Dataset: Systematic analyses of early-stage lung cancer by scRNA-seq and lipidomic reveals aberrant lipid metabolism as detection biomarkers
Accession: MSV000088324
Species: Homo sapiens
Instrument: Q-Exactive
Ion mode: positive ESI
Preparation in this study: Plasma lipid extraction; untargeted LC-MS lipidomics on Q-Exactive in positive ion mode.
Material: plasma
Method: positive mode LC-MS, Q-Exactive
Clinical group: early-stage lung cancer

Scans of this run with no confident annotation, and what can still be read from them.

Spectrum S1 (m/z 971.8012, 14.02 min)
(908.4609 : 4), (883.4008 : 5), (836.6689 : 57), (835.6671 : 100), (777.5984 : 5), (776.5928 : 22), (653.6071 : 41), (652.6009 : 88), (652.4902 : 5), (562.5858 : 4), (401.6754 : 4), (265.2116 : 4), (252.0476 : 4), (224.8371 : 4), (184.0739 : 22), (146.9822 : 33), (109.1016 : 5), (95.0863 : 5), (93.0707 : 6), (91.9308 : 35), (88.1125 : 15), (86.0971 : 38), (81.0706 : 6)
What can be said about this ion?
Ion formula probably C59H107N2O8+. This ion alone may not settle the call. Confidence 0.57.
Peak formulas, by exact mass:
776.5928 = C45H80N2O8+•
265.2116 = C12H29N2O4+
184.0739 = C9H12O4+•
109.1016 = C8H13+
95.0863 = C7H11+
93.0707 = C7H9+
88.1125 = C5H14N+
86.0971 = C5H12N+
81.0706 = C6H9+

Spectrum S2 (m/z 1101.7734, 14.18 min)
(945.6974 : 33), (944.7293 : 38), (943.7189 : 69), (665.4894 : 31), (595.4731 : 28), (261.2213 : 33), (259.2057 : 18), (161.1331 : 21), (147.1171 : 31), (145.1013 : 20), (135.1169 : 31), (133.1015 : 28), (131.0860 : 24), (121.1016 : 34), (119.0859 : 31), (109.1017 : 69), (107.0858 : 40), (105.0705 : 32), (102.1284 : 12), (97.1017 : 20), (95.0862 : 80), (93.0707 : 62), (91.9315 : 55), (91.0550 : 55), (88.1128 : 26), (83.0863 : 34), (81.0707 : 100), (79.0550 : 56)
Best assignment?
Low-mass fragments fit 161.1331 C12H17+, 133.1015 C10H13+, 131.0860 C10H11+, 121.1016 C9H13+, 119.0859 C9H11+, 109.1017 C8H13+, 107.0858 C8H11+, 105.0705 C8H9+, 102.1284 C6H16N+, 97.1017 C7H13+, 95.0862 C7H11+, 93.0707 C7H9+, 91.0550 C7H7+, 88.1128 C5H14N+, 83.0863 C6H11+, 81.0707 C6H9+, 79.0550 C6H7+. Commonly read as 91.0550 (benzyl or tropylium), though other structures fit. No formula scored well. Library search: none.

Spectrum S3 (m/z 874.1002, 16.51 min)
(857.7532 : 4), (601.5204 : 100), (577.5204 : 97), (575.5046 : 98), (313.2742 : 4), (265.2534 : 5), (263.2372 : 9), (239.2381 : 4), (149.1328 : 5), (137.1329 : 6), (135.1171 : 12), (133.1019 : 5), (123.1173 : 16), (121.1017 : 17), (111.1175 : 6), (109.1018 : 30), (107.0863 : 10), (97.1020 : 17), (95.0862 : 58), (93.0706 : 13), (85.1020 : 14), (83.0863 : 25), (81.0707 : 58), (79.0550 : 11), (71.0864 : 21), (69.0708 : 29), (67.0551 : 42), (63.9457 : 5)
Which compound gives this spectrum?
Low-mass fragments fit 137.1329 C10H17+, 123.1173 C9H15+, 121.1017 C9H13+, 111.1175 C8H15+, 109.1018 C8H13+, 107.0863 C8H11+, 97.1020 C7H13+, 95.0862 C7H11+, 93.0706 C7H9+, 85.1020 C6H13+, 83.0863 C6H11+, 81.0707 C6H9+, 79.0550 C6H7+, 71.0864 C5H11+, 69.0708 C5H9+, 67.0551 C5H7+. No formula scored well. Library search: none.

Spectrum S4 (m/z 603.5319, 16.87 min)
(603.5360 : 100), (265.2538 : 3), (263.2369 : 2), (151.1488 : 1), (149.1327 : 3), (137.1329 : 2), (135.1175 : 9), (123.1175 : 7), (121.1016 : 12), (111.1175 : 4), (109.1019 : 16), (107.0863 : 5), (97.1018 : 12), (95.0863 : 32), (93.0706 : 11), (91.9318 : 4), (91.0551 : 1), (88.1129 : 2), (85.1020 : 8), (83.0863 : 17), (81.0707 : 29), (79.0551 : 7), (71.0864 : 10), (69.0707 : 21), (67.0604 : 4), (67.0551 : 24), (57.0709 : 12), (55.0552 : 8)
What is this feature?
Ion formula probably C39H71O4+.
Peak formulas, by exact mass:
603.5360 = C39H71O4+ precursor
265.2538 = C18H33O+
263.2369 = C18H31O+
151.1488 = C11H19+
149.1327 = C11H17+
137.1329 = C10H17+
135.1175 = C10H15+
123.1175 = C9H15+
121.1016 = C9H13+
111.1175 = C8H15+
109.1019 = C8H13+
107.0863 = C8H11+
97.1018 = C7H13+
95.0863 = C7H11+
93.0706 = C7H9+
91.0551 = C7H7+
85.1020 = C6H13+
83.0863 = C6H11+
81.0707 = C6H9+
79.0551 = C6H7+
71.0864 = C5H11+
69.0707 = C5H9+
67.0551 = C5H7+
57.0709 = C4H9+
55.0552 = C4H7+

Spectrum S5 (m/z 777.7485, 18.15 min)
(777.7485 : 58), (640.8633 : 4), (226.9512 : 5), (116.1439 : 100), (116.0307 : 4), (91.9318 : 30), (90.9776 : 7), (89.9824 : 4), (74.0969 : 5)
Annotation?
Low-mass fragments fit 116.1439 C7H18N+, 74.0969 C4H12N+. No formula scored well. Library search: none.
